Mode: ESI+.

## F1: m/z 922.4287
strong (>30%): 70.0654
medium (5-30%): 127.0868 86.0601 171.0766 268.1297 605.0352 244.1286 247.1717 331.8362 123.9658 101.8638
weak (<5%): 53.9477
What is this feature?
Low-mass fragments fit 171.0766 C7H11N2O3+, 127.0868 C6H11N2O+, 86.0601 C4H8NO+, 70.0654 C4H8N+. Often a marker: 70.0654 (proline immonium); isomers are possible. No confident formula. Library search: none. It comes off at 97 s.

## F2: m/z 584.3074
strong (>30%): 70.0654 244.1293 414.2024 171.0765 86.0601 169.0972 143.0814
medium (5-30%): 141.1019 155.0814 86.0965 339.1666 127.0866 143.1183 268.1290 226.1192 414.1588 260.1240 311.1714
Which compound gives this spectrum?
Low-mass fragments fit 171.0765 C7H11N2O3+, 169.0972 C8H13N2O2+, 155.0814 C7H11N2O2+, 143.1183 C7H15N2O+, 143.0814 C6H11N2O2+, 141.1019 C7H13N2O+, 127.0866 C6H11N2O+, 86.0965 C5H12N+, 86.0601 C4H8NO+, 70.0654 C4H8N+. Often a marker: 86.0965 (leucine or isoleucine immonium), 70.0654 (proline immonium); isomers are possible. Candidate ion formulas, none certain: C30H42N5O7+, score 0.14. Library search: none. It comes off at 101 s.

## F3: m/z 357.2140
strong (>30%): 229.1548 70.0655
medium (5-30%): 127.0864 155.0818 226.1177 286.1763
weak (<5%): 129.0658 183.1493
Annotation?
[M+H]+ of C16H28N4O5; a weak lead is CCC(C)C(NC(=O)C1CCCN1C(=O)CNC(=O)C(C)N)C(=O)O or something close to it. Class: Polypeptides. It comes off at 104 s.
Peaks: 70.0655 = C4H8N+ | 127.0864 = C6H11N2O+ | 129.0658 = C5H9N2O2+ | 155.0818 = C7H11N2O2+ | 183.1493 = C10H19N2O+ (loss of C6H10N2O4) | 226.1177 = C10H16N3O3+ (loss of C6H13NO2) | 229.1548 = C11H21N2O3+ (loss of C5H8N2O2) | 286.1763 = C13H24N3O4+ (loss of C3H5NO)
Chance of each structure for C16H28N4O5 [M+H]+: CCC(C)C(NC(=O)C1CCCN1C(=O)CNC(=O)C(C)N)C(=O)O 24% | CC(C)CC(NC(=O)C1CCCN1C(=O)CNC(=O)C(C)N)C(=O)O (in silico) 3% | none of these 73%

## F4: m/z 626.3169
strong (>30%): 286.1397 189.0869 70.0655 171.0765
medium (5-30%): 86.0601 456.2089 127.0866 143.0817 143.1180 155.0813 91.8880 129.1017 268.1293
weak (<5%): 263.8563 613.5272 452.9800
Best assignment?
Ion C27H44N7O10+, likely [M+H]+ of C27H43N7O10; structure open. Class: Polypeptides. It comes off at 106 s.
Peaks: 70.0655 = C4H8N+ | 86.0601 = C4H8NO+ | 127.0866 = C6H11N2O+ | 129.1017 = C6H13N2O+ | 143.0817 = C6H11N2O2+ | 143.1180 = C7H15N2O+ | 155.0813 = C7H11N2O2+ | 171.0765 = C7H11N2O3+ | 189.0869 = C7H13N2O4+ | 268.1293 = C12H18N3O4+ | 286.1397 = C12H20N3O5+ | 456.2089 = C19H30N5O8+ (loss of C8H14N2O2)

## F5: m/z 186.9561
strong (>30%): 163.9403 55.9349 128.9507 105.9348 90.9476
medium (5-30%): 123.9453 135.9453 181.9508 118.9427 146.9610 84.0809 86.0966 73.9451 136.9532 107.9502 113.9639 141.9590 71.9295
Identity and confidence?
Reads as inorganic or metal-containing ion. It comes off at 106 s.

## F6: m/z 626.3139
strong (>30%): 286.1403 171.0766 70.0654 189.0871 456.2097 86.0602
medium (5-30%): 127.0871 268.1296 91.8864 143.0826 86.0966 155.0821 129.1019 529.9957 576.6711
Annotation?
Ion C27H44N7O10+, likely [M+H]+ of C27H43N7O10; structure open. Class: Polypeptides. It comes off at 107 s.
Peaks: 70.0654 = C4H8N+ | 86.0602 = C4H8NO+ | 86.0966 = C5H12N+ | 127.0871 = C6H11N2O+ | 129.1019 = C6H13N2O+ | 155.0821 = C7H11N2O2+ | 171.0766 = C7H11N2O3+ | 189.0871 = C7H13N2O4+ | 456.2097 = C19H30N5O8+ (loss of C8H14N2O2)

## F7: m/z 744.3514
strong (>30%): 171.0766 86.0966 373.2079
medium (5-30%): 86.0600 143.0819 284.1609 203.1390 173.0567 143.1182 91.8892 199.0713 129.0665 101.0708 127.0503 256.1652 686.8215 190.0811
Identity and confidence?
Low-mass fragments fit 171.0766 C7H11N2O3+, 143.1182 C7H15N2O+, 143.0819 C6H11N2O2+, 127.0503 C5H7N2O2+, 101.0708 C4H9N2O+, 86.0966 C5H12N+, 86.0600 C4H8NO+. Often a marker: 86.0966 (leucine or isoleucine immonium); isomers are possible. No confident formula. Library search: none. It comes off at 108 s.

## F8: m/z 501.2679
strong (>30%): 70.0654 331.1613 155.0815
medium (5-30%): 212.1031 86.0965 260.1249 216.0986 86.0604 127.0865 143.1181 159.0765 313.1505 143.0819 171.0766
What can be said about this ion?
Ion C21H37N6O8+, likely [M+H]+ of C21H36N6O8; structure open. Class: Polypeptides. It comes off at 109 s.
Peaks: 70.0654 = C4H8N+ | 86.0604 = C4H8NO+ | 86.0965 = C5H12N+ | 127.0865 = C6H11N2O+ | 143.0819 = C6H11N2O2+ | 143.1181 = C7H15N2O+ | 155.0815 = C7H11N2O2+ | 159.0765 = C6H11N2O3+ | 171.0766 = C7H11N2O3+ | 212.1031 = C9H14N3O3+ | 216.0986 = C8H14N3O4+ | 260.1249 = C10H18N3O5+ | 313.1505 = C13H21N4O5+ (loss of C8H16N2O3) | 331.1613 = C13H23N4O6+ (loss of C8H14N2O2)

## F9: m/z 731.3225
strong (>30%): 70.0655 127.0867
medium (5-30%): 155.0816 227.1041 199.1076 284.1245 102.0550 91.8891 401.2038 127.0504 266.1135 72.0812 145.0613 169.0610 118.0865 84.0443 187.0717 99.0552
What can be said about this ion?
Low-mass fragments fit 169.0610 C7H9N2O3+, 155.0816 C7H11N2O2+, 145.0613 C5H9N2O3+, 127.0867 C6H11N2O+, 127.0504 C5H7N2O2+, 118.0865 C5H12NO2+, 102.0550 C4H8NO2+, 99.0552 C4H7N2O+, 84.0443 C4H6NO+, 72.0812 C4H10N+, 70.0655 C4H8N+. Often a marker: 70.0655 (proline immonium); isomers are possible. No confident formula. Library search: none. It comes off at 110 s.

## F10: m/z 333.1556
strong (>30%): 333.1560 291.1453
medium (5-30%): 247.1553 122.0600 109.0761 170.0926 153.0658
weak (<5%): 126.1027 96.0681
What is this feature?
Ion formula probably C16H21N4O4+. Class: Carboxylic acids and derivatives. It comes off at 111 s.
Peaks: 109.0761 = C6H9N2+ | 122.0600 = C7H8NO+ | 126.1027 = C6H12N3+ | 153.0658 = C7H9N2O2+ (loss of C9H12N2O2) | 170.0926 = C7H12N3O2+ (loss of C9H9NO2) | 247.1553 = C13H19N4O+ (loss of C3H2O3) | 291.1453 = C14H19N4O3+ (loss of C2H2O) | 333.1560 = C16H21N4O4+ precursor

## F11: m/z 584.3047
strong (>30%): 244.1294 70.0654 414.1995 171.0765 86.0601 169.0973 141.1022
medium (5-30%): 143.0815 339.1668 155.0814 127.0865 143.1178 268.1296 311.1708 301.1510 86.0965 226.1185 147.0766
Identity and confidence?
Ion formula probably C25H42N7O9+. It comes off at 112 s.
Peaks: 70.0654 = C4H8N+ | 86.0601 = C4H8NO+ | 86.0965 = C5H12N+ | 127.0865 = C6H11N2O+ | 141.1022 = C7H13N2O+ | 143.0815 = C6H11N2O2+ | 143.1178 = C7H15N2O+ | 147.0766 = C5H11N2O3+ | 155.0814 = C7H11N2O2+ | 169.0973 = C8H13N2O2+ | 171.0765 = C7H11N2O3+ | 226.1185 = C10H16N3O3+ | 244.1294 = C10H18N3O4+ | 301.1510 = C12H21N4O5+ | 339.1668 = C15H23N4O5+

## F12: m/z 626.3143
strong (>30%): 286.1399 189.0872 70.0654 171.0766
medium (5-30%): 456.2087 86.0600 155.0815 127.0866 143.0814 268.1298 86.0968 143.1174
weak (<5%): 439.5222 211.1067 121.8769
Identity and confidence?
Ion C27H44N7O10+, likely [M+H]+ of C27H43N7O10; structure open. Class: Polypeptides. It comes off at 116 s.
Peaks: 70.0654 = C4H8N+ | 86.0600 = C4H8NO+ | 86.0968 = C5H12N+ | 127.0866 = C6H11N2O+ | 143.0814 = C6H11N2O2+ | 143.1174 = C7H15N2O+ | 155.0815 = C7H11N2O2+ | 171.0766 = C7H11N2O3+ | 189.0872 = C7H13N2O4+ | 286.1399 = C12H20N3O5+ | 456.2087 = C19H30N5O8+ (loss of C8H14N2O2)

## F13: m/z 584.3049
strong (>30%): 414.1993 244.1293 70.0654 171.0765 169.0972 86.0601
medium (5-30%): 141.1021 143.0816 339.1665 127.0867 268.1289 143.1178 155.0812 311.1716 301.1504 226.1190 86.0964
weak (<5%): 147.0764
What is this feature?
Ion formula probably C25H42N7O9+. It comes off at 117 s.
Peaks: 70.0654 = C4H8N+ | 86.0601 = C4H8NO+ | 86.0964 = C5H12N+ | 127.0867 = C6H11N2O+ | 141.1021 = C7H13N2O+ | 143.0816 = C6H11N2O2+ | 143.1178 = C7H15N2O+ | 147.0764 = C5H11N2O3+ | 155.0812 = C7H11N2O2+ | 169.0972 = C8H13N2O2+ | 171.0765 = C7H11N2O3+ | 226.1190 = C10H16N3O3+ | 244.1293 = C10H18N3O4+ | 268.1289 = C12H18N3O4+ | 311.1716 = C14H23N4O4+ | 339.1665 = C15H23N4O5+ | 414.1993 = C17H28N5O7+ (loss of C8H14N2O2)

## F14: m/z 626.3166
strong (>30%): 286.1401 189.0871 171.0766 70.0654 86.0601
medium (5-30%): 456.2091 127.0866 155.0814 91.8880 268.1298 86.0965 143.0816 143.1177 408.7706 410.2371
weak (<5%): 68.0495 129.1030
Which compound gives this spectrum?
Ion C27H44N7O10+, likely [M+H]+ of C27H43N7O10; structure open. Class: Polypeptides. It comes off at 118 s.
Peaks: 68.0495 = C4H6N+ | 70.0654 = C4H8N+ | 86.0601 = C4H8NO+ | 86.0965 = C5H12N+ | 127.0866 = C6H11N2O+ | 129.1030 = C6H13N2O+ | 143.0816 = C6H11N2O2+ | 143.1177 = C7H15N2O+ | 155.0814 = C7H11N2O2+ | 171.0766 = C7H11N2O3+ | 189.0871 = C7H13N2O4+ | 286.1401 = C12H20N3O5+ | 456.2091 = C19H30N5O8+ (loss of C8H14N2O2)

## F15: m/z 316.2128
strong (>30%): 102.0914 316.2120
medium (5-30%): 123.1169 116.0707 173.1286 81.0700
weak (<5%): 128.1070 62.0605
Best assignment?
Ion C16H30NO5+, likely [M+H]+ of C16H29NO5; structure open. A better scan would help confirm this. It comes off at 118 s.
Peaks: 62.0605 = C2H8NO+ | 81.0700 = C6H9+ | 102.0914 = C5H12NO+ | 116.0707 = C5H10NO2+ | 123.1169 = C9H15+ (loss of C7H15NO5) | 128.1070 = C7H14NO+ (loss of C9H16O4) | 316.2120 = C16H30NO5+ precursor
Chance of each structure for C16H29NO5 [M+H]+: COC(=O)CCC(=O)OCCN1C(C)(C)CC(O)CC1(C)C 9% | CC1(C)CC(OC(=O)CCCC(=O)O)CC(C)(C)N1CCO (in silico) 3% | none of these 88%

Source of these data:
Instrument: Q Exactive
Material: spent coffee grounds
Method: C18 positive mode Q Exactive
Run type: medium control
Time: 8 days
Extract: methanol-water 4:1
Dataset: Paenibacillus in spent coffee grounds
Tags: Paenibacillus, Coffee, Food
